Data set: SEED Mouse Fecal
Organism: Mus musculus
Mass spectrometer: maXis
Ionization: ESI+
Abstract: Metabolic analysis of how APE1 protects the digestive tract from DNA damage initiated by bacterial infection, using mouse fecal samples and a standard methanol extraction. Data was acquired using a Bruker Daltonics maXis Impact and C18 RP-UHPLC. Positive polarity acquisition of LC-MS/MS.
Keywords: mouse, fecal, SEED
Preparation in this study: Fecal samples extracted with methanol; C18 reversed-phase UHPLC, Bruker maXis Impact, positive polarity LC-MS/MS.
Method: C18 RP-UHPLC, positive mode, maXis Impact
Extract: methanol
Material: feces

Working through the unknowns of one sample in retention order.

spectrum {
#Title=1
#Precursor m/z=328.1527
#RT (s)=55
- 184.0735 | 100% [C5H15NO4P+]
- 125.0009 | 24% [C2H6O4P+]
- 86.0969 | 20% [C5H12N+]
- 145.0869 | 19% [C7H13O3+]
- 104.1079 | 17% [C5H14NO+]
- 185.0910 | 11%
- 215.1397 | 11%
- 70.0661 | 8% [C4H8N+]
- 175.1217 | 8%
- 129.1037 | 7%
- 84.0806 | 7% [C5H10N+]
- 84.0452 | 7% [C4H6NO+]
- 141.0989 | 6%
- 201.0909 | 6% [C6H18O5P+]
- 120.0797 | 5% [C8H10N+]
- 186.1243 | 5%
- 102.0559 | 5% [C4H8NO2+]
- 155.0797 | 5%
}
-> Likely formula C12H26NO7P ([M+H]+, ion C12H27NO7P+). Class: Glycerophospholipids.

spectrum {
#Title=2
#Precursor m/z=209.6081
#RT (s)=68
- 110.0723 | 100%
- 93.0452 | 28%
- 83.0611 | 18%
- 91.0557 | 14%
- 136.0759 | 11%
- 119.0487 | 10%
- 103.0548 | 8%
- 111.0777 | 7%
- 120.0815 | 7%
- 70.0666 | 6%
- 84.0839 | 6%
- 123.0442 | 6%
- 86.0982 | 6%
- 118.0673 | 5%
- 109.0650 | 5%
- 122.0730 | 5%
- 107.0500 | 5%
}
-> Formula: undetermined. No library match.

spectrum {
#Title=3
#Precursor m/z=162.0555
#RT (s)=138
- 116.0500 | 100% [C8H6N+ (CH2O2 lost)]
- 144.0450 | 59% [C9H6NO+ (H2O lost)]
- 89.0394 | 45% [C7H5+ (C2H3NO2 lost)]
- 162.0552 | 36% [precursor]
- 134.0604 | 24% [C8H8NO+ (CO lost)]
- 117.0546 | 12%
- 107.0500 | 10% [C7H7O+ (C2HNO lost)]
- 133.0524 | 9%
- 145.0476 | 8%
- 106.0657 | 6% [C7H8N+ (C2O2 lost)]
- 79.0555 | 4%
- 90.0404 | 3%
- 135.0630 | 3%
- 77.0390 | 2%
- 91.0545 | 2%
- 63.0253 | 1%
- 154.0386 | 1%
- 105.0460 | 1%
}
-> The ion is C9H8NO2+. This scan alone may not settle the call.

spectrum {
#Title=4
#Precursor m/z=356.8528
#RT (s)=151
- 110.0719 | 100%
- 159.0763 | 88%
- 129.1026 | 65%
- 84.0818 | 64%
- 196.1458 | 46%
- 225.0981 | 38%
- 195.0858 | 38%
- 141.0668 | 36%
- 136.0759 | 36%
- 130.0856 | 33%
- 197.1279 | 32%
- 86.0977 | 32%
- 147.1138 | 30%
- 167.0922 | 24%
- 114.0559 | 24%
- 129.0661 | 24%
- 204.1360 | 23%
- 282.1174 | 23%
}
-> Small ions: 114.0559 C5H8NO2+, 86.0977 C5H12N+, 84.0818 C5H10N+. Formula: undetermined. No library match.

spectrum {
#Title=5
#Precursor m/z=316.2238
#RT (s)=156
- 159.1127 | 100% [C7H15N2O2+]
- 277.1284 | 69%
- 86.0973 | 66% [C5H12N+]
- 129.1027 | 37% [C6H13N2O+]
- 231.0751 | 36%
- 72.0828 | 33% [C4H10N+]
- 173.1279 | 29% [C8H17N2O2+]
- 259.1198 | 28%
- 84.0815 | 27% [C5H10N+]
- 302.1262 | 26%
- 110.0712 | 25% [C5H8N3+]
- 284.1140 | 24%
- 120.0815 | 23% [C8H10N+]
- 114.0919 | 19% [C6H12NO+]
- 116.0711 | 16% [C5H10NO2+]
- 136.0751 | 14% [C8H10NO+]
- 137.0572 | 14% [C3H9N2O4+]
- 70.0655 | 13% [C4H8N+]
}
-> Likely formula C15H29N3O4 ([M+H]+, ion C15H30N3O4+). This scan alone may not settle the call.

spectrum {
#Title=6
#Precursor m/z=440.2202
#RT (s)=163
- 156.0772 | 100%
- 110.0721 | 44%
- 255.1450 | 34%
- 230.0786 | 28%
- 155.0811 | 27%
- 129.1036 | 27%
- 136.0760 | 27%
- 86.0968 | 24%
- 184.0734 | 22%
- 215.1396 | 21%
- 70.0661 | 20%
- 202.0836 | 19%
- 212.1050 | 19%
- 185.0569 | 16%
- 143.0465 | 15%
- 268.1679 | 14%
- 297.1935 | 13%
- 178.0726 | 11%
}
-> Small ions: 86.0968 C5H12N+, 70.0661 C4H8N+. Formula: undetermined. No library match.

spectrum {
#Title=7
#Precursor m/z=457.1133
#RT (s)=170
- 129.1023 | 100% [C6H13N2O+]
- 86.0979 | 57% [C5H12N+]
- 243.0861 | 44%
- 187.1445 | 44%
- 84.0823 | 43% [C5H10N+]
- 136.0763 | 37% [C8H10NO+]
- 130.0877 | 36% [C6H12NO2+]
- 185.1656 | 36%
- 359.1378 | 36% [C17H19N4O5+ (H3PO4 lost)]
- 120.0814 | 35% [C8H10N+]
- 267.1226 | 34%
- 144.0669 | 31%
- 215.1399 | 31%
- 70.0668 | 29% [C4H8N+]
- 173.1292 | 27% [C8H17N2O2+]
- 110.0713 | 27%
- 143.1178 | 26% [C7H15N2O+]
- 244.0916 | 26%
}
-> Tentatively flavin mononucleotide, Cc1cc2nc3c(O)nc(=O)nc-3n(CC(O)C(O)C(O)COP(=O)(O)O)c2cc1C (C17H21N4O9P, [M+H]+). Class: Pteridines and derivatives.
Candidates for C17H21N4O9P [M+H]+, with the chance of each: flavin mononucleotide, Cc1cc2nc3c(O)nc(=O)nc-3n(CC(O)C(O)C(O)COP(=O)(O)O)c2cc1C 0.58; Cc1cc2nc3c(=O)[nH]c(=O)nc-3n(CC(O)C(OP(=O)(O)O)C(O)CO)c2cc1C 0.04; other 0.38

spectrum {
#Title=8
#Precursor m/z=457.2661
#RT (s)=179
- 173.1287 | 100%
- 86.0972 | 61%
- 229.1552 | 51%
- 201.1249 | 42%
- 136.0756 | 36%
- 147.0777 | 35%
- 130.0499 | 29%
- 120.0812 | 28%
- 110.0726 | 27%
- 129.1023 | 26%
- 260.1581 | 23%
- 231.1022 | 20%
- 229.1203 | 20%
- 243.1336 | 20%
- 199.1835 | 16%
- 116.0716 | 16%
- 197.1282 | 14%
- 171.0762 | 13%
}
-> Small ions: 116.0716 C5H10NO2+, 86.0972 C5H12N+. Formula: undetermined. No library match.

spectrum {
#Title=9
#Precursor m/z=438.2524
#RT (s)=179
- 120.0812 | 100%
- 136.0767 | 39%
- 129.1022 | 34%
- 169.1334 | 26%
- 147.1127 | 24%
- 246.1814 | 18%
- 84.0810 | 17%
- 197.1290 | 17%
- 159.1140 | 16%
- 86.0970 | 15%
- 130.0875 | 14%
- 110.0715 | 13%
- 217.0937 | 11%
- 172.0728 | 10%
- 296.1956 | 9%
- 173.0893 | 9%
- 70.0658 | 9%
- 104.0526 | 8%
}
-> Small ions: 86.0970 C5H12N+, 84.0810 C5H10N+, 70.0658 C4H8N+. Formula: undetermined. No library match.

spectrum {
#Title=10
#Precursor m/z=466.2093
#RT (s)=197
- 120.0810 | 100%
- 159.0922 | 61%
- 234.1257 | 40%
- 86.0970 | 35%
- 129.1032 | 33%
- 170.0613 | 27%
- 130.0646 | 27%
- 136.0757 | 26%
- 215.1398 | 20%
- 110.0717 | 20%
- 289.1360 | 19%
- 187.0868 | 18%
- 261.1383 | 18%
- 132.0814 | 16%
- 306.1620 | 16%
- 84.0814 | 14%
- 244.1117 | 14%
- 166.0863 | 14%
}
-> Small ions: 86.0970 C5H12N+, 84.0814 C5H10N+. Formula: undetermined. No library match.

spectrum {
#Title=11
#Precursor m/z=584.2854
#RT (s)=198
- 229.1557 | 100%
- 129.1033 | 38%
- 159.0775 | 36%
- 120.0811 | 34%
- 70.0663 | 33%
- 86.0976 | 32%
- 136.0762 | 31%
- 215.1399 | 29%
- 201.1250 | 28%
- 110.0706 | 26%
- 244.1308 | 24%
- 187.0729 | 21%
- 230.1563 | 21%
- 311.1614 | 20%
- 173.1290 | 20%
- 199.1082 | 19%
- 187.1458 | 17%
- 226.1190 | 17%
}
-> Small ions: 86.0976 C5H12N+, 70.0663 C4H8N+. Formula: undetermined. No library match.

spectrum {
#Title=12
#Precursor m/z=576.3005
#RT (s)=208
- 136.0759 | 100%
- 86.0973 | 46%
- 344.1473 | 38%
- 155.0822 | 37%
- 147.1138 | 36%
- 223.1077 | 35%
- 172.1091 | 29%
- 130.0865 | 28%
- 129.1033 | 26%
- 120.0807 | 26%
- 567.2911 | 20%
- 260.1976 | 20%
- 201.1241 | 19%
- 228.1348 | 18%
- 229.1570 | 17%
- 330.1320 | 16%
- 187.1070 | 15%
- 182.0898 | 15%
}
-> Small ions: 86.0973 C5H12N+. Formula: undetermined. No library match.

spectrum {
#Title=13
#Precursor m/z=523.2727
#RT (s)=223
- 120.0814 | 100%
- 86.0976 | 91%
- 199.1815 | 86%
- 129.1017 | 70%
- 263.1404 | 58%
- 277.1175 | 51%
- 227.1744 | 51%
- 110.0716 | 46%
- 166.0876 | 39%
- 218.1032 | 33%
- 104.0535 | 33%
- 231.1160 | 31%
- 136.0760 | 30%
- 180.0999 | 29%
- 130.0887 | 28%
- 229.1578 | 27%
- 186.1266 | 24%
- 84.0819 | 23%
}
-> Small ions: 86.0976 C5H12N+, 84.0819 C5H10N+. Formula: undetermined. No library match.

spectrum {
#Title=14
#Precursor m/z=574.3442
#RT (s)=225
- 173.1287 | 100% [C8H17N2O2+]
- 243.1349 | 92% [C11H19N2O4+]
- 201.1240 | 81% [C9H17N2O3+]
- 86.0976 | 76% [C5H12N+]
- 120.0804 | 62% [C8H10N+]
- 189.0880 | 50% [C7H13N2O4+]
- 217.0830 | 49% [C8H13N2O5+]
- 215.1393 | 43% [C10H19N2O3+]
- 159.0928 | 42% [C10H11N2+]
- 129.1037 | 41% [C6H13N2O+]
- 136.0756 | 33% [C8H10NO+]
- 110.0716 | 32% [C5H8N3+]
- 197.1289 | 31% [C10H17N2O2+]
- 84.0808 | 28% [C5H10N+]
- 217.1376 | 28%
- 425.0880 | 28%
- 186.0862 | 26% [C7H12N3O3+]
- 229.1567 | 25%
}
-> Likely formula C26H47N5O9 ([M+H]+, ion C26H48N5O9+). This scan alone may not settle the call.

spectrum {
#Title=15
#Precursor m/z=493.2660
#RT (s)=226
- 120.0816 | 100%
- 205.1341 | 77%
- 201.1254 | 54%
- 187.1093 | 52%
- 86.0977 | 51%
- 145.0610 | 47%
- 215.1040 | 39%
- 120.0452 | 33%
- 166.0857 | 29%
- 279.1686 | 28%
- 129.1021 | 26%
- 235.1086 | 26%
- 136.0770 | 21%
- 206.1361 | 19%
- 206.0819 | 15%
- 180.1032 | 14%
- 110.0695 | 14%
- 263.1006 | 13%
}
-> Small ions: 86.0977 C5H12N+. Formula: undetermined. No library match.
